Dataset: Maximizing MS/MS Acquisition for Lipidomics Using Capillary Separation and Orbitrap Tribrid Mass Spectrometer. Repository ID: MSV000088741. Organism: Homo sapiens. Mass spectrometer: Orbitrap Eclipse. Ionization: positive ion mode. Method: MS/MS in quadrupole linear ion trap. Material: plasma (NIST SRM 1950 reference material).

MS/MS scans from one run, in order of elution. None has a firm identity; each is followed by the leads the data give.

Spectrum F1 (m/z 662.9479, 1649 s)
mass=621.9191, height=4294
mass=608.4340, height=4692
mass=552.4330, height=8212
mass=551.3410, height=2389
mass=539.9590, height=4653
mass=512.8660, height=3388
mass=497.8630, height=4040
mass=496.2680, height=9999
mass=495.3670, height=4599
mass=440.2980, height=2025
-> Likely inorganic or metal-containing ion. A better scan would help confirm this.

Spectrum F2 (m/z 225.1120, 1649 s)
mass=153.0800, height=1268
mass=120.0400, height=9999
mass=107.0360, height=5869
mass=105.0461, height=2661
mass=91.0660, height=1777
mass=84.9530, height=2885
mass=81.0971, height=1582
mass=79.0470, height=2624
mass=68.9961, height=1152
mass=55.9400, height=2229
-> The ion is C12H17O4+. A better scan would help confirm this. Some main peaks are unassigned, so the spectrum may be mixed.

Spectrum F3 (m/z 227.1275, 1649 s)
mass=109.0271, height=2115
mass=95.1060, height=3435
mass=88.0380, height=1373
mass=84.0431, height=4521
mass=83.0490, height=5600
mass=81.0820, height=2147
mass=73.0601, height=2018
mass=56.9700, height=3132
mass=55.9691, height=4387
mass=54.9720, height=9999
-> The ion is C12H19O4+. A better scan would help confirm this. Some main peaks are unassigned, so the spectrum may be mixed.

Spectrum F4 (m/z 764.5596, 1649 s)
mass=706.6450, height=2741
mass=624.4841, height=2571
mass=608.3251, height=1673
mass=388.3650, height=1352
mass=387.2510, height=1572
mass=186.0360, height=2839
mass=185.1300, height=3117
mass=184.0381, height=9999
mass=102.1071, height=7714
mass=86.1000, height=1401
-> Likely the lipid PC 36:4 (C44H80NO8P, [M+H-H2O]+). Some main peaks are unassigned, so the spectrum may be mixed.

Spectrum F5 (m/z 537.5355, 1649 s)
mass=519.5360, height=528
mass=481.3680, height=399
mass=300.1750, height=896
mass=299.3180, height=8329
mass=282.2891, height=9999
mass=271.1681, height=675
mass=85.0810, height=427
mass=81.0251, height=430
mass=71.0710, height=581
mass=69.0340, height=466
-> The ion is C34H69N2O2+. A better scan would help confirm this.

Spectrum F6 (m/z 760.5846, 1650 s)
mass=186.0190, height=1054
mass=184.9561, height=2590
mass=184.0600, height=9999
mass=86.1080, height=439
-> Likely the lipid PC 34:1 (C42H82NO8P, [M+H]+).

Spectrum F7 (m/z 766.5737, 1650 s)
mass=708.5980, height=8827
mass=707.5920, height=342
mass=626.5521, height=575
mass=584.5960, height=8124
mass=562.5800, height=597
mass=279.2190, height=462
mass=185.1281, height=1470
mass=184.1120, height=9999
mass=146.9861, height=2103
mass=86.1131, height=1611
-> Tentative composition C44H81NO7P+.

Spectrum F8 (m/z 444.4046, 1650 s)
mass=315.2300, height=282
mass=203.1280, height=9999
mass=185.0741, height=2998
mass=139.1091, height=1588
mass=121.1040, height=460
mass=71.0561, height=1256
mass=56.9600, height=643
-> C26H54NO4+; most likely C26H50O4 as [M+NH4]+. No structure assigned. Class: Fatty Acyls. A better scan would help confirm this.
Candidates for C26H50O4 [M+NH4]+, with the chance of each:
- bis (2ethylhexyl) sebacate, CCCCC(CC)COC(=O)CCCCCCCCC(=O)OCC(CC)CCCC 20%
- Dioctyl sebacate, CCCCCCCCOC(=O)CCCCCCCCC(=O)OCCCCCCCC 8%
- none of these 72%

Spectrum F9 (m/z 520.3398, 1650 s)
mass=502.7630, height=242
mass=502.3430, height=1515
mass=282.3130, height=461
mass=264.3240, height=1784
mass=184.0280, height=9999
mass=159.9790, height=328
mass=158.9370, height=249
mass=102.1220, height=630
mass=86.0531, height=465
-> Tentative composition C26H51NO7P+.

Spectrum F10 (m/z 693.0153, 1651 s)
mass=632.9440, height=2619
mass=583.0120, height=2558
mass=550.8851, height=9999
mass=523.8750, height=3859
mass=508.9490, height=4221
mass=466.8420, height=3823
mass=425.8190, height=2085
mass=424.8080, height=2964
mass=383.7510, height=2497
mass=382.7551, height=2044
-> Likely inorganic or metal-containing ion.

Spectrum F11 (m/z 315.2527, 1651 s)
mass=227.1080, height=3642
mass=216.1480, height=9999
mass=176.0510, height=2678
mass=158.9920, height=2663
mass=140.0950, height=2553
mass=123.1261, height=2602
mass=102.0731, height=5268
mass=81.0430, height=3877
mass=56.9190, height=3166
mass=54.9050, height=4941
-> Tentative composition C18H35O4+. A better scan would help confirm this. Some main peaks are unassigned, so the spectrum may be mixed.

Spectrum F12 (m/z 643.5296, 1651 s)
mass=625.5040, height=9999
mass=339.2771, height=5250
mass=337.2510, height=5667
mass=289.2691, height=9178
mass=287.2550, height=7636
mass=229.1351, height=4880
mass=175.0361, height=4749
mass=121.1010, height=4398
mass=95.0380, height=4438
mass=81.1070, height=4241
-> No annotation.

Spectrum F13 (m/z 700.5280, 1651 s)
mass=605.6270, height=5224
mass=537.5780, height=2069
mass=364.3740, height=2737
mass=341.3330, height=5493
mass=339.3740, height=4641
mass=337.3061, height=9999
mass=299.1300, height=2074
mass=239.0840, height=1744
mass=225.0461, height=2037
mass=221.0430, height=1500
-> Tentative composition C39H75NO7P+. Some main peaks are unassigned, so the spectrum may be mixed.

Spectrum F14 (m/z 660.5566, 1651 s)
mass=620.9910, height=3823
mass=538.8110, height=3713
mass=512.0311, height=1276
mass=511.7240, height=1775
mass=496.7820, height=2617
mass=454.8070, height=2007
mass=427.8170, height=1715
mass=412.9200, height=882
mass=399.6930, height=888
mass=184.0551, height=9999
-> Tentative composition C41H74NO5+. Some main peaks are unassigned, so the spectrum may be mixed.

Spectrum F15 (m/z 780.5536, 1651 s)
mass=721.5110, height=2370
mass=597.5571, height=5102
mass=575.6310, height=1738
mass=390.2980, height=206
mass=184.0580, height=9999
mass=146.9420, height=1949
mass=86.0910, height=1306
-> Tentative composition C44H79NO8P+. A better scan would help confirm this.

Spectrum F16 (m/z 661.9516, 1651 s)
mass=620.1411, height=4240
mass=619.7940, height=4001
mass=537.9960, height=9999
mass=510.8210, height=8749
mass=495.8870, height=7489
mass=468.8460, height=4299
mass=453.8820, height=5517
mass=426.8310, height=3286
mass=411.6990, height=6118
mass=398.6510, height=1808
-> Likely inorganic or metal-containing ion.

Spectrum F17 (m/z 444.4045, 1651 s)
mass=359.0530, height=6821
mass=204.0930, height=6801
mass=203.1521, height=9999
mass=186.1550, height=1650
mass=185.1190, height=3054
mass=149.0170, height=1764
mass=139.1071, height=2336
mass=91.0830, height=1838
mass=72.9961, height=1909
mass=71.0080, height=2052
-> Tentative composition C26H54NO4+. Some main peaks are unassigned, so the spectrum may be mixed.

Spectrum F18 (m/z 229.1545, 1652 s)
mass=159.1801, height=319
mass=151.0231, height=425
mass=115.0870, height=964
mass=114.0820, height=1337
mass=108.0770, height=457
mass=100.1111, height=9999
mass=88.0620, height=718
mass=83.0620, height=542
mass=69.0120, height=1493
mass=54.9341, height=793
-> Losses from the precursor: C5H7NO3 to 100.1111. Tentative composition C11H21N2O3+.

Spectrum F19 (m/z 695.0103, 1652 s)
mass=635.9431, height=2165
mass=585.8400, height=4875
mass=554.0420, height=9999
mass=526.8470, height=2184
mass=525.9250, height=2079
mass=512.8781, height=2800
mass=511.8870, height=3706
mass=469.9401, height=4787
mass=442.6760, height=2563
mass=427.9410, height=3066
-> Likely inorganic or metal-containing ion.

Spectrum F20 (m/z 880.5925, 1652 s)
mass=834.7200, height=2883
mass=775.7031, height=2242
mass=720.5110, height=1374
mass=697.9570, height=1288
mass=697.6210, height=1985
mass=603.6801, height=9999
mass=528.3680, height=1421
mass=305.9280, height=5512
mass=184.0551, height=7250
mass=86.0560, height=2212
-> Tentative composition C45H87NO13P+. A better scan would help confirm this. Some main peaks are unassigned, so the spectrum may be mixed.

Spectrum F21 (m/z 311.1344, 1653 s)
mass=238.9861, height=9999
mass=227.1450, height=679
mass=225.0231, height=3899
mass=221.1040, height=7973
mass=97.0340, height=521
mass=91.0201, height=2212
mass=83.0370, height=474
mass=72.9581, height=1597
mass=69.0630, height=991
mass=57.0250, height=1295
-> Likely siloxane background ion. A better scan would help confirm this.

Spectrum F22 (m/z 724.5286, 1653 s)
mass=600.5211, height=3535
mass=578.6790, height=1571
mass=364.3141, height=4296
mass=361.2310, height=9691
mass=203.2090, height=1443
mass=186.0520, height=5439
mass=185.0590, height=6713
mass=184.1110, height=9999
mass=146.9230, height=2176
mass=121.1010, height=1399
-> No confident match or formula.

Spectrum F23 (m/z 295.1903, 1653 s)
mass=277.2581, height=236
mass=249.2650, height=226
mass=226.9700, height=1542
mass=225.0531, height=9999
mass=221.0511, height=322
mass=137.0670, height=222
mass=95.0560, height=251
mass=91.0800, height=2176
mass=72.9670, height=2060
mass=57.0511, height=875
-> Likely siloxane background ion. A better scan would help confirm this.

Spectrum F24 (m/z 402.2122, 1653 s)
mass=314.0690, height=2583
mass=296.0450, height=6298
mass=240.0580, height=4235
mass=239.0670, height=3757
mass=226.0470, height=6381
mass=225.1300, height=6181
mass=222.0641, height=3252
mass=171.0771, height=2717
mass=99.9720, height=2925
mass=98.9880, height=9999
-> Likely siloxane background ion. A better scan would help confirm this.

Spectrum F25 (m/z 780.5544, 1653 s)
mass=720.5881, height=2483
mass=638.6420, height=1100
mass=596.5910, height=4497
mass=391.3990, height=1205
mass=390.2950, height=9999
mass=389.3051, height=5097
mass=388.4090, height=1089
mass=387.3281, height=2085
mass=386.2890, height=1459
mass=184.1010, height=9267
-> Tentative composition C44H79NO8P+.

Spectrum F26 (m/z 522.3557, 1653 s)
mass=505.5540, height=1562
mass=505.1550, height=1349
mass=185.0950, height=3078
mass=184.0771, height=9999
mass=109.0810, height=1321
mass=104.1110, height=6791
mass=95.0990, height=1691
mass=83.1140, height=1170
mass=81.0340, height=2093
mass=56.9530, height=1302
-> Tentative composition C26H53NO7P+. Some main peaks are unassigned, so the spectrum may be mixed.

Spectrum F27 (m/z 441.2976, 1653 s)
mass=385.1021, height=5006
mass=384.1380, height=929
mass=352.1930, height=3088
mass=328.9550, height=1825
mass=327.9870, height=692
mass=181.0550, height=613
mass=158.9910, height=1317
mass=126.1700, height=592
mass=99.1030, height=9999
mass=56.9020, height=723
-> Tentative composition C26H42NaO4+. This ion alone may not settle the call.

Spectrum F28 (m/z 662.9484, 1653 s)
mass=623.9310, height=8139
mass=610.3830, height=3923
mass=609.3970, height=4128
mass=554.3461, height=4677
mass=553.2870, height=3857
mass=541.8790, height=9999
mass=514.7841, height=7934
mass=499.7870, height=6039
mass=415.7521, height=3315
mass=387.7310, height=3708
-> Likely inorganic or metal-containing ion.

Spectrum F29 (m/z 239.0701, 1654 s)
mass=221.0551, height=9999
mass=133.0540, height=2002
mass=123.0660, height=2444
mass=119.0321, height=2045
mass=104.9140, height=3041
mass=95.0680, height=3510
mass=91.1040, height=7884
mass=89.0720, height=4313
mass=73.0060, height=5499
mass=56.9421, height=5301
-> Tentative composition C15H11O3+. Some main peaks are unassigned, so the spectrum may be mixed.

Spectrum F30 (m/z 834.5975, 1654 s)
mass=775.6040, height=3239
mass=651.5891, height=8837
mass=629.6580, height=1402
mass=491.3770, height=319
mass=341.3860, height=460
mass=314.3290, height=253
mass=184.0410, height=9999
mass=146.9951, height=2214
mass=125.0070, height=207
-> Tentative composition C48H85NO8P+. A better scan would help confirm this.

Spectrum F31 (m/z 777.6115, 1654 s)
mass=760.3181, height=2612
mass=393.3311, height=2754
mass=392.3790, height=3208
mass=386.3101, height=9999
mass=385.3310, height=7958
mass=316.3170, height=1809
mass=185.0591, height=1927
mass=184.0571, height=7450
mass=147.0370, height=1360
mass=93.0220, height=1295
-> A weak lead: PE 37:1, C42H82NO8P, [M+NH4]+.

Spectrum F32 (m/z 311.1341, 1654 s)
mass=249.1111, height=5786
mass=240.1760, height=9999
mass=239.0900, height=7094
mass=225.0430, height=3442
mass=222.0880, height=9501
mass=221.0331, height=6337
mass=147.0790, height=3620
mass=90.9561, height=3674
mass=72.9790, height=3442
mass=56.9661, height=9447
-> Likely siloxane background ion. A better scan would help confirm this.

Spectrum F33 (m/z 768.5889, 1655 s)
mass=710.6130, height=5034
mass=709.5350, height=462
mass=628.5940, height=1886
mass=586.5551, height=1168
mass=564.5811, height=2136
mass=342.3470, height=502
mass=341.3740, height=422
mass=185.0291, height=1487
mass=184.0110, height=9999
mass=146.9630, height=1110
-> Tentative composition C44H83NO7P+. A better scan would help confirm this. Some main peaks are unassigned, so the spectrum may be mixed.

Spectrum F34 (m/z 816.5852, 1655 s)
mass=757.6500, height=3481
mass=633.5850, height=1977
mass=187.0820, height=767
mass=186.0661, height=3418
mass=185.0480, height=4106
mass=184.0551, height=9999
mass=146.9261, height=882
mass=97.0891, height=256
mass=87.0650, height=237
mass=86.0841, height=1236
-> Tentative composition C46H84NNaO7P+. A better scan would help confirm this.
